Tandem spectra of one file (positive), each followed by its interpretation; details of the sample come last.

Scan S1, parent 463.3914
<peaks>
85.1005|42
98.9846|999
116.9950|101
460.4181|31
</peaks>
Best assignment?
Ion formula probably C26H56O4P+. Likely class: Organic phosphoric acids and derivatives. Estimated probability 0.77. tR 9.0 min.
Annotated peaks: 85.1005: C6H13+; 98.9846: H4O4P+

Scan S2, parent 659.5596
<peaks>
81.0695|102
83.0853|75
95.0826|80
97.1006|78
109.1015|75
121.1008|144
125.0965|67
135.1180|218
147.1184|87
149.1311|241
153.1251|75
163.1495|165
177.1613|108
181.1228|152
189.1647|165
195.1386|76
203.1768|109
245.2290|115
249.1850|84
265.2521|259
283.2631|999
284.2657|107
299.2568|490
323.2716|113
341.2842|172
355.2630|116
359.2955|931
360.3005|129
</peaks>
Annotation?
Likely formula C42H74O5 ([M+H]+, ion C42H75O5+). Estimated probability 0.85. tR 8.7 min.
Annotated peaks: 81.0695: C6H9+; 83.0853: C6H11+; 97.1006: C7H13+; 109.1015: C8H13+; 121.1008: C9H13+; 125.0965: C8H13O+; 181.1228: C11H17O2+; 189.1647: C14H21+; 195.1386: C12H19O2+; 249.1850: C16H25O2+; 265.2521: C18H33O+; 283.2631: C18H35O2+; 299.2568: C18H35O3+; 323.2716: C24H35+; 341.2842: C24H37O+; 355.2630: C24H35O2+; 359.2955: C24H39O2+

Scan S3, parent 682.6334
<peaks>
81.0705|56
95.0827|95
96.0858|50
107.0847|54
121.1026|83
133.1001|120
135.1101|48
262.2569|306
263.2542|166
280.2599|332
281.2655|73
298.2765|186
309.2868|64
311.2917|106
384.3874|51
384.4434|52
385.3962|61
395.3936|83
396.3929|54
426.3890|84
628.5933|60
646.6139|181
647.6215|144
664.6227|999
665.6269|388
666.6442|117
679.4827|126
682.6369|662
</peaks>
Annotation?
Composition C42H84NO5+; not identified further. A better scan would help confirm this. tR 8.3 min.

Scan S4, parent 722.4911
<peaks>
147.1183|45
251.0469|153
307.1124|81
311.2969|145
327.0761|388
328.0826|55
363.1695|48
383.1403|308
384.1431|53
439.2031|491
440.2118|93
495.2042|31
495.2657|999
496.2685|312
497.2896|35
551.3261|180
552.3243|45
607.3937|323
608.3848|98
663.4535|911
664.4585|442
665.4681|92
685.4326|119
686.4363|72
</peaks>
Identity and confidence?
Ion formula probably C44H69NO5P+. Estimated probability 0.58. tR 9.2 min.
Annotated peaks: 251.0469: C12H12O4P+; 307.1124: C23H15O+; 327.0761: C18H16O4P+; 363.1695: C20H28O4P+; 383.1403: C22H24O4P+; 439.2031: C26H32O4P+; 495.2657: C30H40O4P+; 551.3261: C34H48O4P+ loss of C10H21NO; 552.3243: C33H47NO4P+ loss of C11H22O; 608.3848: C37H55NO4P+ loss of C7H14O; 663.4535: C42H64O4P+ loss of C2H5NO; 665.4681: C42H66O4P+ loss of C2H3NO

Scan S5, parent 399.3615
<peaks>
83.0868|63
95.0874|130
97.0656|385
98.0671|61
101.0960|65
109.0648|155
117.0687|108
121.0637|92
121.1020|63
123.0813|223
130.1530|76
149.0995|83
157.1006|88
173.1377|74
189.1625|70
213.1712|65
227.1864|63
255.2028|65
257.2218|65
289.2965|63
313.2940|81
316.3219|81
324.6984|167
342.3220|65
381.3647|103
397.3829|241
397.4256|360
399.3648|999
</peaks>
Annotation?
Ion formula probably C28H47O+. tR 8.9 min.

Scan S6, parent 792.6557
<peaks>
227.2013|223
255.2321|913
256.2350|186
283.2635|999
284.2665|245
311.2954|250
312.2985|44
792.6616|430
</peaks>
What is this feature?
Ion formula probably C44H90NO10+. Estimated probability 0.59. tR 9.0 min.
Annotated peaks: 227.2013: C14H27O2+; 255.2321: C16H31O2+; 283.2635: C18H35O2+; 311.2954: C20H39O2+; 792.6616: C44H90NO10+ (precursor)
Ranked candidates for C44H86O10 [M+NH4]+: CCCCCCCCCCCCCCCCCC(=O)OCCOCCOCCOCCOCCOCCOCCOC(=O)CCCCCCCCCCC 44%; other 56%

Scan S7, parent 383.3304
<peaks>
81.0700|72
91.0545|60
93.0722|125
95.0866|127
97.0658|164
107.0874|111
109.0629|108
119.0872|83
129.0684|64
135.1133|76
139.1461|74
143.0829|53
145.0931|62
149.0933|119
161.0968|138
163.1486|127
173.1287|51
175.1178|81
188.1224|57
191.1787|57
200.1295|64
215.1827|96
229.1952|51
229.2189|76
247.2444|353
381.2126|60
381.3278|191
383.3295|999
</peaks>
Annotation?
Composition C27H43O+; not identified further. Possibly formed in the source. tR 8.4 min.

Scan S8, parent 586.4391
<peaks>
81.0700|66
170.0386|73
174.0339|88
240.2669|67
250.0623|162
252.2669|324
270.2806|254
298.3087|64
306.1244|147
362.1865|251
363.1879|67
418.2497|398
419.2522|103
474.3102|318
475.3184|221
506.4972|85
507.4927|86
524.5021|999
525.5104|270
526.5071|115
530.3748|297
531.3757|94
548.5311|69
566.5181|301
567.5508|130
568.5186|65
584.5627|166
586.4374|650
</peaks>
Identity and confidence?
Ion formula probably C36H61NO3P+. A better scan would help confirm this. tR 8.6 min.

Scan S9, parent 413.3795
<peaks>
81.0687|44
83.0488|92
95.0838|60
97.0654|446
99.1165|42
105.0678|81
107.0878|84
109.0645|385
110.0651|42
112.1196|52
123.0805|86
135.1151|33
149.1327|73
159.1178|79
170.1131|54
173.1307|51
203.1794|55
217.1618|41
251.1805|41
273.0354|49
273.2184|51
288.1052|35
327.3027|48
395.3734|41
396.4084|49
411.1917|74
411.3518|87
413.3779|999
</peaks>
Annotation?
Ion formula probably C29H49O+. Estimated probability 0.54. tR 9.2 min.
Annotated peaks: 83.0488: C5H7O+; 97.0654: C6H9O+; 99.1165: C7H15+; 109.0645: C7H9O+; 123.0805: C8H11O+; 149.1327: C11H17+; 159.1178: C12H15+; 203.1794: C15H23+; 327.3027: C24H39+ loss of C5H10O; 413.3779: C29H49O+ (precursor)
Ranked candidates for C29H48O [M+H]+: CCC1CC2=CC(=O)CCC2(C)C2CCC3(C)C(C(C)CCCC(C)C)CCC3C12 6%; CC(C)CCCC(C)C1CCC2C3C(CCC12C)C1(C)CCC(=O)C=C1CC3(C)C 5%; other 89%

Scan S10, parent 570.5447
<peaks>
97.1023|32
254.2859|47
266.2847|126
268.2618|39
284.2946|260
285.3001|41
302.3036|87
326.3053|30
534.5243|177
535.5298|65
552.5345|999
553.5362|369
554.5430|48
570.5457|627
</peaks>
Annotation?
A weak lead: Cer 35:0;O3, C35H71NO4, [M+H]+. Estimated probability 0.52. tR 8.4 min.
Annotated peaks: 254.2859: C17H36N+; 266.2847: C18H36N+; 284.2946: C18H38NO+; 302.3036: C18H40NO2+; 534.5243: C35H68NO2+ loss of 2 H2O; 552.5345: C35H70NO3+ loss of H2O; 570.5457: C35H72NO4+ (precursor)

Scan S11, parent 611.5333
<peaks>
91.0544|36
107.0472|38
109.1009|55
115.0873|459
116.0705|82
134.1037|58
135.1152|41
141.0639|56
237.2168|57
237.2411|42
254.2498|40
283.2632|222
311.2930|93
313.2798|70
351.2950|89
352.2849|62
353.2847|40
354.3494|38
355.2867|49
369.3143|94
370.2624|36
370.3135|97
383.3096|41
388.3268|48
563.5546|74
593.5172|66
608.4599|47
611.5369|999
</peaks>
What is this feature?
[M+H]+ of C36H70N2O5; probably NAOrn 15:0/16:0, CCCCCCCCCCCCCCC(=O)OC(CCCCCCCC)CCCCCCC(=O)NC(CCCN)C(=O)O or a near isomer. Estimated probability 0.75. tR 8.4 min.
Annotated peaks: 91.0544: C7H7+; 109.1009: C8H13+; 115.0873: C5H11N2O+; 116.0705: C5H10NO2+; 283.2632: C18H35O2+; 311.2930: C20H39O2+; 352.2849: C21H38NO3+; 611.5369: C36H71N2O5+ (precursor)
Ranked candidates for C36H70N2O5 [M+H]+: (3-(tetradecanoyloxy)hexadecanoyl)lysine, CCCCCCCCCCCCCC(=O)OC(CCCCCCCCCCCCC)CC(=O)NC(CCCCN)C(=O)O 15%; NAOrn 15:0/16:0, CCCCCCCCCCCCCCC(=O)OC(CCCCCCCC)CCCCCCC(=O)NC(CCCN)C(=O)O 5%; other 80%

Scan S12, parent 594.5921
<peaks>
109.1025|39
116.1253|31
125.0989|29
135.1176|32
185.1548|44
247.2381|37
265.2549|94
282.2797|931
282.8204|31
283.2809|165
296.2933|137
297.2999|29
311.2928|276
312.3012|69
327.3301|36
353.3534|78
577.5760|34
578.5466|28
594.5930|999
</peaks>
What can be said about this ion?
Formula candidates: C37H76N3O2+ (score 0.16, explains 58%). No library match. tR 8.5 min.

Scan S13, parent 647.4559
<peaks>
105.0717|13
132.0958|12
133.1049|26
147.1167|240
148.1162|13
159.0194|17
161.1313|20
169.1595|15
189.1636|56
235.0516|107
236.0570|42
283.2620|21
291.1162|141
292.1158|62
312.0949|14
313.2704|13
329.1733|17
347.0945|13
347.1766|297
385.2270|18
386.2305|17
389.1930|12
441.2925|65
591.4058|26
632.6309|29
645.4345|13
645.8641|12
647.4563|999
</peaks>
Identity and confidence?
Tentatively Irgafos 168, CC(C)(C)c1ccc(OP(Oc2ccc(C(C)(C)C)cc2C(C)(C)C)Oc2ccc(C(C)(C)C)cc2C(C)(C)C)c(C(C)(C)C)c1 (C42H63O3P, [M+H]+). Estimated probability 0.66. tR 8.9 min.
Annotated peaks: 147.1167: C11H15+; 189.1636: C14H21+; 235.0516: C12H12O3P+; 347.1766: C20H28O3P+; 647.4563: C42H64O3P+ (precursor)
Ranked candidates for C42H63O3P [M+H]+: Irgafos 168, CC(C)(C)c1ccc(OP(Oc2ccc(C(C)(C)C)cc2C(C)(C)C)Oc2ccc(C(C)(C)C)cc2C(C)(C)C)c(C(C)(C)C)c1 66%; tris[2-tert-butyl-4-(2-methylpropyl)phenyl] phosphite, CC(C)Cc1ccc(OP(Oc2ccc(CC(C)C)cc2C(C)(C)C)Oc2ccc(CC(C)C)cc2C(C)(C)C)c(C(C)(C)C)c1 3%; other 31%

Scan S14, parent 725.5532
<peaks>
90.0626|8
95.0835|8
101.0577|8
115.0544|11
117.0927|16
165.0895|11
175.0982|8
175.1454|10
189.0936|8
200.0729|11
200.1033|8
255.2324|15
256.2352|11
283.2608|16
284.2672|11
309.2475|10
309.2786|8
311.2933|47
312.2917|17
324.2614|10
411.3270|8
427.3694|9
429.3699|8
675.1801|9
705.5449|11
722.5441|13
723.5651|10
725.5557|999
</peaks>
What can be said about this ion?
Precursor loses HF to 705.5449. Fragments with one fitting formula: 115.0544 C9H7+. No formula scored well. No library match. tR 8.6 min.

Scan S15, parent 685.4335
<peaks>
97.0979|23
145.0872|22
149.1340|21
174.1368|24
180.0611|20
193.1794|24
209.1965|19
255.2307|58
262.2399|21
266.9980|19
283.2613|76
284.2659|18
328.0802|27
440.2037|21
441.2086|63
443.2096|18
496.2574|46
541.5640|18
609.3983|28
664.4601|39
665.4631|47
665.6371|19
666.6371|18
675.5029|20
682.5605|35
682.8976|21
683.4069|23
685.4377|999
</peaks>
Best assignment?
Composition C42H63NaO4P+; not identified further. This ion alone may not settle the call. tR 9.2 min.

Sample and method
Source: Homo sapiens
Acquired on: maXis
Sample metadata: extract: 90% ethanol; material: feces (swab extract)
Title: AMG 500 09202016
Accession: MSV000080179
